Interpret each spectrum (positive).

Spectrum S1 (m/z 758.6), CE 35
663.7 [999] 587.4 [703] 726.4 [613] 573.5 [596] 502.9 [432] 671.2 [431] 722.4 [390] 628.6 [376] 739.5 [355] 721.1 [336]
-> Best ion formula, uncertain: C42H81NO8P+. This scan alone may not settle the call. Elutes at 29.9 min.

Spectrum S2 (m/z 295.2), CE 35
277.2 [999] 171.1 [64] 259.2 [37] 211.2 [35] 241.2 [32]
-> Best ion formula, uncertain: C18H31O3+. (p = 0.71). Elutes at 42.3 min.

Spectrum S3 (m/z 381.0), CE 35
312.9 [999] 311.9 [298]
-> Likely inorganic or metal-containing ion. (p = 0.65). Elutes at 11.6 min.

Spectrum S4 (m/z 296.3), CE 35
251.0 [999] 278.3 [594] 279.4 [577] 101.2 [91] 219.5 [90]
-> The ion is C19H38NO+. This scan alone may not settle the call. Elutes at 34.3 min.

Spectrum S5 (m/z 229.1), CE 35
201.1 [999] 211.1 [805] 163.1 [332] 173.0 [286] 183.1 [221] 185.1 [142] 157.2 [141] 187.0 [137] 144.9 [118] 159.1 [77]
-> Best ion formula, uncertain: C10H22NaO4+. This ion alone may not settle the call. Elutes at 25.1 min.

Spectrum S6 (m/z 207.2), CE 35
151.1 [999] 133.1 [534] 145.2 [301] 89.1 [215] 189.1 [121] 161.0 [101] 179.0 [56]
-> Best ion formula, uncertain: C10H23O4+. The call may need more than this one scan. Elutes at 11.3 min.

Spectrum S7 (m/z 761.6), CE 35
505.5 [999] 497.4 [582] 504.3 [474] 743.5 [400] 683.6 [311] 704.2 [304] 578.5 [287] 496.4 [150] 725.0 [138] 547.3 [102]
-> Best ion formula, uncertain: C42H83NO8P+. What was isolated is the M+1 isotope of that ion. (p = 0.76). Elutes at 44.8 min.

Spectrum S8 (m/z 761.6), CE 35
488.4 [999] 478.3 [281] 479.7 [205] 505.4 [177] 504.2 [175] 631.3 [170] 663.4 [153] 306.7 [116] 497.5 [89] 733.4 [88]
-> Best ion formula, uncertain: C42H83NO8P+. What was isolated is the M+1 isotope of that ion. Elutes at 44.0 min.

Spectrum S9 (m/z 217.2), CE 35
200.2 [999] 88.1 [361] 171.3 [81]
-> Best ion formula, uncertain: C10H21N2O3+. This scan alone may not settle the call. Elutes at 17.4 min.

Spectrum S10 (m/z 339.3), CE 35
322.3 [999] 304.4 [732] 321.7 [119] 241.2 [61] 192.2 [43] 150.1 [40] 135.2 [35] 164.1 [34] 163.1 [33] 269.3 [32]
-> Best ion formula, uncertain: C22H44NO+. What was isolated is the M+1 isotope of that ion. (p = 0.77). Elutes at 41.4 min.

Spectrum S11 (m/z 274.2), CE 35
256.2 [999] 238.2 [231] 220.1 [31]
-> Best ion formula, uncertain: C14H28NO4+. This scan alone may not settle the call. Elutes at 16.6 min.

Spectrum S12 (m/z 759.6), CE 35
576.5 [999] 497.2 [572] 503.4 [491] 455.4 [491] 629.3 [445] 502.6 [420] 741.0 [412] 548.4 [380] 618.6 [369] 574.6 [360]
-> Best ion formula, uncertain: C42H81NO8P+. What was isolated is the M+1 isotope of that ion. Elutes at 36.6 min.

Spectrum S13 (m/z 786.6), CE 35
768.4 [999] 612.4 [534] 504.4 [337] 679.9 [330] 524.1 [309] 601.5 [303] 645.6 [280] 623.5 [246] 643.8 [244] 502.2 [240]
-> Best ion formula, uncertain: C44H85NO8P+. Elutes at 35.7 min.

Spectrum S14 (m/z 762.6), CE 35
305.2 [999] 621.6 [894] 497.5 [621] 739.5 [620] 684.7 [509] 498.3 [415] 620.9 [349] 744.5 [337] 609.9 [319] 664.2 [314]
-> Best ion formula, uncertain: C42H85NO8P+. Elutes at 44.5 min.

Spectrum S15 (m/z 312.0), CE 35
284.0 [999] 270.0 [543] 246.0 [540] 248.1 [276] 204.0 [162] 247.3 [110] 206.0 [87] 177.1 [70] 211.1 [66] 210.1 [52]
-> Likely inorganic or metal-containing ion. This scan alone may not settle the call. (p = 0.78). Elutes at 6.0 min.

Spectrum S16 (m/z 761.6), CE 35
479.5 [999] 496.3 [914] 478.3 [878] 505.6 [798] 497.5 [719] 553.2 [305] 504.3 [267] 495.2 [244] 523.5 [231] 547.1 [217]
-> Best ion formula, uncertain: C42H83NO8P+. What was isolated is the M+1 isotope of that ion. Elutes at 46.3 min.

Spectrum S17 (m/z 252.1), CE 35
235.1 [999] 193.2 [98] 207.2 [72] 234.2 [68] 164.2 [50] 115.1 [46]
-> Best ion formula, uncertain: C13H19N2O3+. What was isolated is the M+1 isotope of that ion. Elutes at 14.9 min.

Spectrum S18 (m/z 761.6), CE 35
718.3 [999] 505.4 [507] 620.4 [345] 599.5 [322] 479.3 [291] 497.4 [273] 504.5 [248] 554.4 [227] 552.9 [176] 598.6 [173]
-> Best ion formula, uncertain: C42H83NO8P+. What was isolated is the M+1 isotope of that ion. Elutes at 49.5 min.

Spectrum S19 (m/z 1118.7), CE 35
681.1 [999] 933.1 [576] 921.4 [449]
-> Best ion formula, uncertain: C60H96N9O11+. This ion alone may not settle the call. Elutes at 26.6 min.

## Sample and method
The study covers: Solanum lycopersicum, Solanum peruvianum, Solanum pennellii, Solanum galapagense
Instrument: LTQ-FT (Thermo Fisher Scientific)
Sample: cultivar: LA1777; organism: Solanum habrochaites; tissue: fruit
Dataset: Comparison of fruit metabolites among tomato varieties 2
